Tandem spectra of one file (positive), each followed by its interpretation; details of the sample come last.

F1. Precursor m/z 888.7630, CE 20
strong (>30%): 397.3833 [C29H49+]
medium (5-30%): 127.0389 [C6H7O3+] 135.1199 161.1333 [C12H17+] 398.3874 457.3587
weak (<5%): 111.1198 123.1210 147.1146 147.1212 149.1352 159.1182 165.1620 175.1511 189.1671 203.1839 248.2497 257.2293 261.2538 286.2723 399.3987 595.4757
Result: Likely formula C55H98O7 ([M+NH4]+, ion C55H102NO7+). This scan alone may not settle the call. Estimated probability 0.80. Elutes at 427 s.
Chance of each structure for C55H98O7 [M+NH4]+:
  CCCCCCCCCCCCCCCCCCCC(=O)OCC1OC(OC2CCC3(C)C(=CCC4C3CCC3(C)C(C(C)CCC(CC)C(C)C)CCC43)C2)C(O)C(O)C1O 27%
  CCCCCCCCCCCCCCCCCCCC(=O)OC1C(CO)OC(OC2CCC3(C)C(=CCC4C3CCC3(C)C(C(C)CCC(CC)C(C)C)CCC43)C2)C(O)C1O 5%
  none of these 68%

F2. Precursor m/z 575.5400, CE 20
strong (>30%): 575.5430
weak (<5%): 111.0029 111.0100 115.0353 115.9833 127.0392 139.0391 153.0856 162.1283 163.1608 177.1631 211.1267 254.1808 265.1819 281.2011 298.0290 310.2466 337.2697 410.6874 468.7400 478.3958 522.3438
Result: Small ions: 162.1283 C11H16N+, 139.0391 C7H7O3+, 127.0392 C6H7O3+. Elutes at 426 s.

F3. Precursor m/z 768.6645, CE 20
strong (>30%): 151.0753 [C9H11O2+] 191.1068 [C12H15O2+]
medium (5-30%): 107.0850 [C8H11+] 109.1022 111.1165 [C8H15+] 121.1063 123.1168 [C9H15+] 135.1160 [C10H15+] 137.1310 147.1141 149.1351 152.0812 161.1331 [C12H17+] 163.1488 [C12H19+] 165.1620 175.1513 177.1520 191.1791 [C14H23+] 203.1790 [C15H23+] 205.1213 [C13H17O2+] 219.1417 259.2340
Result: Likely formula C53H82O2 ([M+NH4]+, ion C53H86NO2+). Class: Prenol lipids. Estimated probability 0.90. Elutes at 427 s.
Chance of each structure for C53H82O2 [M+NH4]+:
  plastochromanol 8, CC(C)=CCCC(C)=CCCC(C)=CCCC(C)=CCCC(C)=CCCC(C)=CCCC(C)=CCCC(C)=CCCC1(C)CCc2cc(O)c(C)c(C)c2O1 22%
  plastoquinol-9, CC(C)=CCCC(C)=CCCC(C)=CCCC(C)=CCCC(C)=CCCC(C)=CCCC(C)=CCCC(C)=CCCC(C)=CCc1cc(O)c(C)c(C)c1O 12%
  none of these 66%

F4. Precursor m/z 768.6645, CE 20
strong (>30%): 109.1011 [C8H13+] 149.1325 [C11H17+] 151.0757 [C9H11O2+] 191.1083
medium (5-30%): 121.1046 123.1115 123.1205 135.1164 [C10H15+] 137.1317 [C10H17+] 147.1141 152.0771 161.1306 163.1435 165.0922 177.1669 189.1676 191.1766 203.1116 203.1854 205.1234 273.2676 407.3805
Result: Tentative composition C53H86NO2+. This scan alone may not settle the call. Estimated probability 0.81. Elutes at 427 s.

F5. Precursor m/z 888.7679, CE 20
strong (>30%): 397.3843 [C29H49+] 398.3857
medium (5-30%): 127.0381 [C6H7O3+] 135.1155 161.1273 175.1490 [C13H19+]
weak (<5%): 147.1196 149.1272 161.1408 186.0748 189.1651 203.1764 243.2051 257.2245 285.2735 295.3057 316.3185 399.3821 457.3513 457.3677 595.4908 597.4882
Result: Likely formula C55H98O7 ([M+NH4]+, ion C55H102NO7+). Class: Steroids and steroid derivatives. Estimated probability 0.82. Elutes at 426 s.
Chance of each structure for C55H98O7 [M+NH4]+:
  CCCCCCCCCCCCCCCCCCCC(=O)OCC1OC(OC2CCC3(C)C(=CCC4C3CCC3(C)C(C(C)CCC(CC)C(C)C)CCC43)C2)C(O)C(O)C1O 30%
  CCCCCCCCCCCCCCCCCCCC(=O)OC1C(CO)OC(OC2CCC3(C)C(=CCC4C3CCC3(C)C(C(C)CCC(CC)C(C)C)CCC43)C2)C(O)C1O 7%
  none of these 63%

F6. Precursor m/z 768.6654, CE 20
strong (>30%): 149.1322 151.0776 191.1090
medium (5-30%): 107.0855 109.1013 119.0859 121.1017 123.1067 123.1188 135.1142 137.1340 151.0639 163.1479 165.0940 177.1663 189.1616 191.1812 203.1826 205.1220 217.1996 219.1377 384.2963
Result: Tentative composition C53H86NO2+. This scan alone may not settle the call. Some main peaks are unassigned, so the spectrum may be mixed. Elutes at 428 s.

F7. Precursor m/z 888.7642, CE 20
strong (>30%): 397.3828 [C29H49+] 595.4697
medium (5-30%): 123.1199 135.1158 149.1302 161.1217 163.1465 165.1613 175.1500 257.2312 261.2226 [C18H29O+] 261.2583 [C19H33+] 398.3822 398.3994 [C25H52NO2+] 399.4056 457.3501 [C26H49O6+] 556.2380 596.4844 874.7057
weak (<5%): 243.2188 295.3025 335.2640
Result: Tentative composition C55H102NO7+. Class: Steroids and steroid derivatives. This scan alone may not settle the call. Estimated probability 0.81. Elutes at 428 s.

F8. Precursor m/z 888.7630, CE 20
strong (>30%): 397.3822 [C29H49+] 398.3860
medium (5-30%): 161.1311 295.2941 404.2953 [C28H38NO+]
weak (<5%): 107.0795 109.0994 127.0415 135.1111 147.1142 149.1365 175.1482 189.1693 203.1753 217.2099 243.2102 [C18H27+] 247.2467 275.2699 397.4306 399.3968 439.3434 457.3680
Result: Likely formula C55H98O7 ([M+NH4]+, ion C55H102NO7+). Class: Steroids and steroid derivatives. Estimated probability 0.81. Elutes at 427 s.
Chance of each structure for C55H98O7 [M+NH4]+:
  CCCCCCCCCCCCCCCCCCCC(=O)OCC1OC(OC2CCC3(C)C(=CCC4C3CCC3(C)C(C(C)CCC(CC)C(C)C)CCC43)C2)C(O)C(O)C1O 30%
  CCCCCCCCCCCCCCCCCCCC(=O)OC1C(CO)OC(OC2CCC3(C)C(=CCC4C3CCC3(C)C(C(C)CCC(CC)C(C)C)CCC43)C2)C(O)C1O 7%
  none of these 63%

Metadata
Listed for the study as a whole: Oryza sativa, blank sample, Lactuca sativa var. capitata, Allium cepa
Mass spectrometer: Waters Xevo G2 Q-Tof
This injection: organism: Sesamum indicum; growth med: soil (promix and vermiculite); tissue: leaf, stem
Study: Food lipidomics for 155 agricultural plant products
